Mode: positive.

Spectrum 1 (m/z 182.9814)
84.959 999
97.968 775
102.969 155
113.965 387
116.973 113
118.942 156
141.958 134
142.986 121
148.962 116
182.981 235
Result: Likely inorganic or metal-containing ion. Estimated probability 0.80. RT = 0.3 min

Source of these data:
Mass spectrometer: maXis
Method: C18 positive ESI maXis
Material: standard mix
Run type: standard
Data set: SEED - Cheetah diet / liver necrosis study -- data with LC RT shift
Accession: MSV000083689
